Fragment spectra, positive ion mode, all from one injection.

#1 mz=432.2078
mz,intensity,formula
69.070,66,C5H9+
70.065,319,C4H8N+
72.081,457,C4H10N+
74.060,64,C3H8NO+
84.044,192,C4H6NO+
84.081,439,C5H10N+
86.096,999,C5H12N+
87.055,120,C3H7N2O+
88.039,71,C3H6NO2+
102.055,98,C4H8NO2+
110.071,190,C5H8N3+
124.039,61,C6H6NO2+
129.102,225,C6H13N2O+
130.086,193,C6H12NO2+
133.060,139,C4H9N2O3+
147.076,68,C5H11N2O3+
147.113,172,C6H15N2O2+
156.077,111,C6H10N3O2+
187.071,111,C7H11N2O4+
201.123,149,C9H17N2O3+
204.098,162,C7H14N3O4+
229.118,115,C10H17N2O4+
Annotation: C17H30N5O8+; most likely C17H29N5O8 as [M+H]+. No structure assigned. A better scan would help confirm this. RT 1.0 min.

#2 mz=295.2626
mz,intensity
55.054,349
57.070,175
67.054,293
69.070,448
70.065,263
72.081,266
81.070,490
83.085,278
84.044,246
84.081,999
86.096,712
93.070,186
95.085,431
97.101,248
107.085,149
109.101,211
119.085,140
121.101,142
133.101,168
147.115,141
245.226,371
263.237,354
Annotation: Mass differences fit CH4O to 263.237. Low-mass fragments fit 121.101 C9H13+, 109.101 C8H13+, 107.085 C8H11+, 97.101 C7H13+, 95.085 C7H11+, 93.070 C7H9+, 86.096 C5H12N+, 84.081 C5H10N+, 84.044 C4H6NO+, 83.085 C6H11+, 81.070 C6H9+, 72.081 C4H10N+, 70.065 C4H8N+, 69.070 C5H9+, 67.054 C5H7+, 57.070 C4H9+, 55.054 C4H7+. Often a marker: 86.096 (leucine or isoleucine immonium), 84.081 (lysine or pipecolate immonium), 84.044 (glutamate or glutamine fragment); isomers are possible. No confident formula. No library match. RT 1.1 min.

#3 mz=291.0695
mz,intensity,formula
70.065,40,
72.081,38,
84.044,65,C4H6NO+
84.081,103,C5H10N+
86.096,21,
102.091,21,
116.070,30,
130.086,23,
159.028,999,C5H4N4NaO+
162.076,27,
175.001,110,
291.072,130,precursor
Annotation: [M+Na]+ of C10H12N4O5; probably Inosine, O=c1nc[nH]c2c1ncn2C1OC(CO)C(O)C1O or a near isomer. Class: Purine nucleosides. RT 1.0 min.
Candidates for C10H12N4O5 [M+Na]+, with the chance of each: Inosine, O=c1nc[nH]c2c1ncn2C1OC(CO)C(O)C1O, p=39%; not listed, p=61%

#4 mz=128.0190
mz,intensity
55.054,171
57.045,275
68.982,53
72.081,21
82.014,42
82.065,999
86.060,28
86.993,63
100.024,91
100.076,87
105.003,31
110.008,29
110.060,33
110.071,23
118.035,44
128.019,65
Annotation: Low-mass fragments fit 57.045 C2H5N2+. No confident formula. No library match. RT 0.9 min.

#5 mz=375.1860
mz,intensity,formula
69.070,47,C5H9+
70.065,153,C4H8N+
72.081,424,C4H10N+
83.060,51,C4H7N2+
84.044,262,C4H6NO+
84.081,999,C5H10N+
86.096,573,C5H12N+
88.039,66,C3H6NO2+
102.055,97,C4H8NO2+
118.086,49,C5H12NO2+
129.102,316,C6H13N2O+
130.050,103,C5H8NO3+
130.086,252,C6H12NO2+
133.061,82,C4H9N2O3+
141.102,41,C7H13N2O+
147.076,129,C5H11N2O3+
147.113,285,C6H15N2O2+
201.123,172,C9H17N2O3+
229.118,75,C10H17N2O4+
260.196,89,C12H26N3O3+
262.139,62,C10H20N3O5+
357.178,43,
Annotation: [M+H]+ of C15H26N4O7; a weak lead is Asn-Glu-Ile, CCC(C)C(NC(=O)C(CCC(=O)O)NC(=O)C(N)CC(N)=O)C(=O)O or something close to it. RT 1.0 min.

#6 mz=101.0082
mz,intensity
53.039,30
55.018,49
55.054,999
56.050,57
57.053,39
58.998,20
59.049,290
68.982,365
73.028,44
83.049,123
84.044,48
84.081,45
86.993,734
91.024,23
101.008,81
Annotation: Probably not a sample metabolite as such: magnesium adduct ion, MgC2H5O3+. A better scan would help confirm this. RT 0.7 min.

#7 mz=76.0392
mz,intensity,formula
56.050,12,
58.029,319,C2H4NO+
58.065,236,
58.995,11,
59.049,80,
76.039,999,precursor
Annotation: C2H6NO2+; most likely C2H5NO2 as [M+H]+. No structure assigned. Class: Carboxylic acids and derivatives. RT 1.0 min.
Candidates for C2H5NO2 [M+H]+, with the chance of each: Glycine, NCC(=O)O, p=43%; 2-hydroxyacetamide, NC(=O)CO, p=3%; not listed, p=54%

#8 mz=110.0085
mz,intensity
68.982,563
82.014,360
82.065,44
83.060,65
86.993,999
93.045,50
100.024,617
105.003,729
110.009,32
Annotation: Probably not a sample metabolite as such: magnesium adduct ion, MgC3H4NO2+. RT 0.9 min.

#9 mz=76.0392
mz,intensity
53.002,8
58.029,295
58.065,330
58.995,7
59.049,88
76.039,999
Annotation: C2H6NO2+; most likely C2H5NO2 as [M+H]+. No structure assigned. RT 0.8 min.

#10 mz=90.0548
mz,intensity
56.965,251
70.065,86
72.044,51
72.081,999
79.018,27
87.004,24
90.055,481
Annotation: Composition C3H8NO2+; not identified further. Much of the strong signal is not assigned to this ion. RT 0.9 min.

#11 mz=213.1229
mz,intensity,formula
55.054,25,
70.065,999,C4H8N+
72.081,32,
83.060,25,
84.044,24,
84.081,120,C5H10N+
86.096,31,
88.076,51,C4H10NO+
110.071,224,
116.070,164,C5H10NO2+
136.076,21,
156.076,42,
213.123,247,precursor
Annotation: [M+H]+ of C10H16N2O3; a weak lead is Pro-Pro, O=C(O)C1CCCN1C(=O)C1CCCN1 or something close to it. Class: Carboxylic acids and derivatives. RT 0.8 min.
Candidates for C10H16N2O3 [M+H]+, with the chance of each: Pro-Pro, O=C(O)C1CCCN1C(=O)C1CCCN1, p=66%; not listed, p=34%

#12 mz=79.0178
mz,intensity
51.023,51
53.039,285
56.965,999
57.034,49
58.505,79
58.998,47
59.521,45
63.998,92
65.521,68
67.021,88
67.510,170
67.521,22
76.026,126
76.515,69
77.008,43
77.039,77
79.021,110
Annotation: Tentative composition C5H3O+. May be an in-source fragment. Much of the strong signal is not assigned to this ion. RT 0.9 min.

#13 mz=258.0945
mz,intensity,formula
60.081,22,C3H10N+
70.065,87,C4H8N+
72.081,7,
84.044,57,C4H6NO+
84.081,134,C5H10N+
86.096,51,C5H12N+
102.055,8,
104.107,289,C5H14NO+
110.071,9,
112.050,8,
125.000,59,
129.102,82,
130.086,33,C6H12NO2+
141.102,10,
147.112,14,
157.097,7,
169.097,11,
184.073,28,
187.107,25,
222.123,7,
240.134,15,
258.094,999,precursor
Annotation: Tentative composition C9H17NNaO6+. This ion alone may not settle the call. RT 0.7 min.

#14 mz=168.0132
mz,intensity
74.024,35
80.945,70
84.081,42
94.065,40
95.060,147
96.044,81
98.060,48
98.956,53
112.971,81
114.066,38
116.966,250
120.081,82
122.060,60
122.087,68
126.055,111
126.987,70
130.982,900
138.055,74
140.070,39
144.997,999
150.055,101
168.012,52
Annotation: No confident formula. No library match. RT 1.0 min.

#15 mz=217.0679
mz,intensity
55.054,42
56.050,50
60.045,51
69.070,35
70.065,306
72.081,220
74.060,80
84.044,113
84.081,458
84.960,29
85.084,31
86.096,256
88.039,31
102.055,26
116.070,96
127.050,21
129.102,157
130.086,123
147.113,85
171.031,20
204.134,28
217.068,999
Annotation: Low-mass fragments fit 88.039 C3H6NO2+, 84.044 C4H6NO+, 74.060 C3H8NO+, 70.065 C4H8N+, 60.045 C2H6NO+, 56.050 C3H6N+, 55.054 C4H7+. Often a marker: 84.044 (glutamate or glutamine fragment), 70.065 (proline immonium); isomers are possible. No confident formula. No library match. RT 0.7 min.

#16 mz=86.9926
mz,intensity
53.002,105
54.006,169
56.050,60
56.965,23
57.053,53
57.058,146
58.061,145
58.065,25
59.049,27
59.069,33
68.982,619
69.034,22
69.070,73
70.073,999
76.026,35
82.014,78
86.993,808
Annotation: Mass differences fit H2O to 68.982. No confident formula. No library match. RT 0.8 min.

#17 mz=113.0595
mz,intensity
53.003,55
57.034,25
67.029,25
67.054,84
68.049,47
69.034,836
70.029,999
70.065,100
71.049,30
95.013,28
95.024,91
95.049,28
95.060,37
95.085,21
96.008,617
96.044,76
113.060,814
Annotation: Low-mass fragments fit 70.029 C3H4NO+, 69.034 C4H5O+, 67.054 C5H7+. No confident formula. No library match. RT 1.0 min.

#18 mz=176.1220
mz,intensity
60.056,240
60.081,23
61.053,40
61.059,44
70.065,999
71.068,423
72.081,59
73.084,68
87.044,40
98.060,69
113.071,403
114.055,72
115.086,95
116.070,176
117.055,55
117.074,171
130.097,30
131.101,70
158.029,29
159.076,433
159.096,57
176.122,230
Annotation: Tentatively Arginine, NC(N)=NCCCC(N)C(=O)O (C6H14N4O2, [M+H]+). Class: Carboxylic acids and derivatives. What was isolated is the M+1 isotope of that ion. RT 0.7 min.

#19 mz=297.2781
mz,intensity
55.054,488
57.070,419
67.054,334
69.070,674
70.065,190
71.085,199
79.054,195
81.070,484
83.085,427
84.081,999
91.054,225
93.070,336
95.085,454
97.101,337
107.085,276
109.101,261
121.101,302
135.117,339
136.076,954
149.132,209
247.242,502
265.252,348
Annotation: Mass differences fit CH4O to 265.252. Low-mass fragments fit 109.101 C8H13+, 97.101 C7H13+, 95.085 C7H11+, 93.070 C7H9+, 91.054 C7H7+, 84.081 C5H10N+, 83.085 C6H11+, 81.070 C6H9+, 79.054 C6H7+, 71.085 C5H11+, 70.065 C4H8N+, 69.070 C5H9+, 67.054 C5H7+, 57.070 C4H9+, 55.054 C4H7+. Often a marker: 91.054 (benzyl or tropylium), 84.081 (lysine or pipecolate immonium), 70.065 (proline immonium); isomers are possible. No confident formula. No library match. RT 0.9 min.

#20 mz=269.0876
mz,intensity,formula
60.045,25,
83.060,22,
84.081,46,C5H10N+
110.071,273,C5H8N3+
120.081,43,C8H10N+
136.062,22,
136.076,32,
137.046,999,C5H5N4O+ (*n1cnc2c(=O)nc[nH]c21)
156.076,55,C6H10N3O2+
182.081,25,
251.150,24,
Annotation: [M+H]+ of C10H12N4O5, probably Inosine, O=c1nc[nH]c2c1ncn2C1OC(CO)C(O)C1O. Class: Purine nucleosides. RT 0.9 min.
Candidates for C10H12N4O5 [M+H]+, with the chance of each: Inosine, O=c1nc[nH]c2c1ncn2C1OC(CO)C(O)C1O, p=78%; Allopurinol riboside, OCC1OC(n2ncc3c(O)ncnc32)C(O)C1O, p=4%; not listed, p=18%

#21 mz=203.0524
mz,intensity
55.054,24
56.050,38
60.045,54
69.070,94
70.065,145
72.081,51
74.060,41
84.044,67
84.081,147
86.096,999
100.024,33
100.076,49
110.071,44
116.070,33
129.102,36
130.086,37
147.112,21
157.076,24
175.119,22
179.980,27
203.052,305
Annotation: Low-mass fragments fit 84.044 C4H6NO+, 60.045 C2H6NO+. No confident formula. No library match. RT 1.0 min.

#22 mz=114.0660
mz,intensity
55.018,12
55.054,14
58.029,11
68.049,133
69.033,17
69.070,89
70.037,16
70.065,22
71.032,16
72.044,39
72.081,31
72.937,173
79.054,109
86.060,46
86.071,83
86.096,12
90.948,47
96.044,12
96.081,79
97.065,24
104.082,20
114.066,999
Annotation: Composition C4H8N3O+; not identified further. RT 0.9 min.

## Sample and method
Organism or sample type: Mus musculus
Acquired on: Q Exactive
Material: colon contents
Treatment: uninfected control
Time: 89 days post infection
Method: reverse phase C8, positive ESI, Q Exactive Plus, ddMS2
Title: Mice GIMap Large-Intestine Positive
